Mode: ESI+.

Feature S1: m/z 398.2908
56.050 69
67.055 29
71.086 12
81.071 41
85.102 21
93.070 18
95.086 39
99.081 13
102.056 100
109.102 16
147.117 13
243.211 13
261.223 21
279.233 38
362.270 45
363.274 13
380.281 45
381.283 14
Likely formula C22H39NO5 ([M+H]+, ion C22H40NO5+). Likely class: Carboxylic acids and derivatives. Confidence 0.83. Retention time: 1185 s.
Peak assignments: m/z 380.281 C22H38NO4+ (H2O lost) | m/z 362.270 C22H36NO3+ (2 H2O lost) | m/z 279.233 C18H31O2+ | m/z 261.223 C18H29O+ | m/z 147.117 C11H15+ | m/z 109.102 C8H13+ | m/z 102.056 C4H8NO2+ | m/z 99.081 C6H11O+ | m/z 95.086 C7H11+ | m/z 93.070 C7H9+ | m/z 85.102 C6H13+ | m/z 81.071 C6H9+ | m/z 71.086 C5H11+ | m/z 67.055 C5H7+ | m/z 56.050 C3H6N+

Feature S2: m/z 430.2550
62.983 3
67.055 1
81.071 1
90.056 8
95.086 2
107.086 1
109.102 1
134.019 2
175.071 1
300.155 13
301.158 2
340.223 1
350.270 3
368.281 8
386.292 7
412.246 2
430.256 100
Mass differences fit H2O to 412.246. Fragments with one fitting formula: 95.086 C7H11+, 90.056 C3H8NO2+, 81.071 C6H9+. Formula: undetermined. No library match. Retention time: 1185 s.

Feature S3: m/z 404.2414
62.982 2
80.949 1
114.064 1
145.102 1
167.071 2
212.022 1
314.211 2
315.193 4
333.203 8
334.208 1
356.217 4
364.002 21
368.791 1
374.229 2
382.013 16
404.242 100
Ion formula C21H35NNaO5+; adduct and structure open. A better scan would help confirm this. Retention time: 1183 s.

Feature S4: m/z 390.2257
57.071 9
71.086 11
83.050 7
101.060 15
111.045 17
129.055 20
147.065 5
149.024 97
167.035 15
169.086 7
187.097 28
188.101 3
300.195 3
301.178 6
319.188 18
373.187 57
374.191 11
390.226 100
Fragments with one fitting formula: 149.024 C8H5O3+, 129.055 C6H9O3+, 111.045 C6H7O2+, 101.060 C5H9O2+, 83.050 C5H7O+, 71.086 C5H11+. Formula candidates: C20H33NNaO5+ 0.10. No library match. Retention time: 1184 s.

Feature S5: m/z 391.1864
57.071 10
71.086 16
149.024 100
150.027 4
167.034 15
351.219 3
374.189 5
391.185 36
Tentative composition C18H33KNaO5+. Another ion of the same compound would help confirm this. Retention time: 1185 s.

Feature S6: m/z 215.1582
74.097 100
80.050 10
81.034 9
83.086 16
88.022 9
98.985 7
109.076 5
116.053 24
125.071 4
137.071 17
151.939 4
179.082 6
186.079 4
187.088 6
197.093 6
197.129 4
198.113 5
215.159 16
[M+H]+ of C11H22N2S, probably 3-cyclohexyl-1,1-diethylthiourea, CCN(CC)C(=S)NC1CCCCC1. Confidence 0.71. Retention time: 1188 s.
Peak assignments: m/z 215.159 precursor | m/z 116.053 C5H10NS+ (C6H13N lost) | m/z 109.076 C6H9N2+ | m/z 88.022 C3H6NS+ | m/z 83.086 C6H11+ | m/z 80.050 C5H6N+ | m/z 74.097 C4H12N+
Ranked candidates for C11H22N2S [M+H]+: 71% 3-cyclohexyl-1,1-diethylthiourea, CCN(CC)C(=S)NC1CCCCC1 | 29% none of these

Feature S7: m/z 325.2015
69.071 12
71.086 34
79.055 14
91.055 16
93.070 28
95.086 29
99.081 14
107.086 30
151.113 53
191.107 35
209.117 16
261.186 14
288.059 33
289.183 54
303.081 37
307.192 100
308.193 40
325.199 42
Likely formula C18H28O5 ([M+H]+, ion C18H29O5+). Confidence 0.84. Retention time: 1183 s.
Peak assignments: m/z 325.199 precursor | m/z 307.192 C18H27O4+ (H2O lost) | m/z 261.186 C17H25O2+ (CH2O2 + H2O lost) | m/z 191.107 C12H15O2+ | m/z 151.113 C10H15O+ | m/z 107.086 C8H11+ | m/z 99.081 C6H11O+ | m/z 95.086 C7H11+ | m/z 93.070 C7H9+ | m/z 91.055 C7H7+ | m/z 79.055 C6H7+ | m/z 71.086 C5H11+ | m/z 69.071 C5H9+

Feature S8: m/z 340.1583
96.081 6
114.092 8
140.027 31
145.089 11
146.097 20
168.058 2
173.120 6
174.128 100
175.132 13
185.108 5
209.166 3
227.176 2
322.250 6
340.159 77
Likely formula C20H23ClN3 ([M]+, ion C20H23ClN3+). Confidence 0.74. Retention time: 1187 s.
Peak assignments: m/z 340.159 precursor | m/z 185.108 C12H13N2+ | m/z 174.128 C12H16N+ | m/z 146.097 C10H12N+ | m/z 145.089 C10H11N+• | m/z 140.027 C7H7ClN+ | m/z 96.081 C6H10N+
Ranked candidates for C20H23ClN3 [M]+: 32% CC[N+]1=C(C=NN(C)c2ccc(Cl)cc2)C(C)(C)c2ccccc21 | 68% none of these

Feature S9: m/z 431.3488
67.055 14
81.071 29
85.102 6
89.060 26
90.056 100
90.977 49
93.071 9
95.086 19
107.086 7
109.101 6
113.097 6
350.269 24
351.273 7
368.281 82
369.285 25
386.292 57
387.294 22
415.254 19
Mass differences fit C2H7N to 386.292. Fragments with one fitting formula: 113.097 C7H13O+, 109.101 C8H13+, 107.086 C8H11+, 95.086 C7H11+, 93.071 C7H9+, 90.056 C3H8NO2+, 89.060 C4H9O2+, 85.102 C6H13+, 81.071 C6H9+, 67.055 C5H7+. Formula: undetermined. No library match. Retention time: 1187 s.

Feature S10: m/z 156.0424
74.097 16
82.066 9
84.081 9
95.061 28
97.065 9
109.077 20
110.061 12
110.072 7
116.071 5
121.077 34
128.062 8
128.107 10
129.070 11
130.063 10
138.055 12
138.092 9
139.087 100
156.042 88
Tentative composition C5H11KNO2+. This spectrum alone may not be enough to confirm it. Some main peaks are unassigned, so the spectrum may be mixed. Retention time: 1184 s.

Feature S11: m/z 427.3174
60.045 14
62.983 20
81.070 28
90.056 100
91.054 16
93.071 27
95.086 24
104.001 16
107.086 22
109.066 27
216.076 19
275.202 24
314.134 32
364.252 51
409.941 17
Tentative composition C23H43N2O5+. Another ion of the same compound would help confirm this. Confidence 0.55. Retention time: 1186 s.
Peak assignments: m/z 216.076 C8H12N2O5+• | m/z 109.066 C7H9O+ | m/z 107.086 C8H11+ | m/z 95.086 C7H11+ | m/z 93.071 C7H9+ | m/z 91.054 C7H7+ | m/z 90.056 C3H8NO2+ | m/z 81.070 C6H9+ | m/z 60.045 C2H6NO+

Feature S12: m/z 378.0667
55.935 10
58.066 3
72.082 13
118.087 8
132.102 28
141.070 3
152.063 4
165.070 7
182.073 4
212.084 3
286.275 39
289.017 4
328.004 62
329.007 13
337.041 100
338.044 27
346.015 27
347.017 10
Fragments with one fitting formula: 132.102 C6H14NO2+, 118.087 C5H12NO2+, 72.082 C4H10N+. Formula: undetermined. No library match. Retention time: 1183 s.

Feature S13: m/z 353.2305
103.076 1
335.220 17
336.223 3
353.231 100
Tentative composition C18H34NaO5+. Confidence 0.89. Retention time: 1188 s.
Peak assignments: m/z 353.231 precursor | m/z 335.220 C18H32NaO4+ (H2O lost) | m/z 103.076 C5H11O2+

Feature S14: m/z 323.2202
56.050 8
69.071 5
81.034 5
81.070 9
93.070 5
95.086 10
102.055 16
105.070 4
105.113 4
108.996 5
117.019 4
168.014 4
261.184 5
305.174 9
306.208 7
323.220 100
Tentative composition C17H32NaO4+. This spectrum alone may not be enough to confirm it. Retention time: 1186 s.

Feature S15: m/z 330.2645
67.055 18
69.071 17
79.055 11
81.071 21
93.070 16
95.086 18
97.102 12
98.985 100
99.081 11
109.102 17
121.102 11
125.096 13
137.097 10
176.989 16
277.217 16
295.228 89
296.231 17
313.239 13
Likely formula C18H32O4 ([M+NH4]+, ion C18H36NO4+). Confidence 0.98. Retention time: 1182 s.
Peak assignments: m/z 313.239 C18H33O4+ (NH3 lost) | m/z 295.228 C18H31O3+ (H2O + NH3 lost) | m/z 277.217 C18H29O2+ (2 H2O + NH3 lost) | m/z 137.097 C9H13O+ | m/z 125.096 C8H13O+ | m/z 121.102 C9H13+ | m/z 109.102 C8H13+ | m/z 99.081 C6H11O+ | m/z 97.102 C7H13+ | m/z 95.086 C7H11+ | m/z 93.070 C7H9+ | m/z 81.071 C6H9+ | m/z 79.055 C6H7+ | m/z 69.071 C5H9+ | m/z 67.055 C5H7+

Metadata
Source: Cyrtopodium glutiniferum
Instrument: Q Exactive Plus
Preparation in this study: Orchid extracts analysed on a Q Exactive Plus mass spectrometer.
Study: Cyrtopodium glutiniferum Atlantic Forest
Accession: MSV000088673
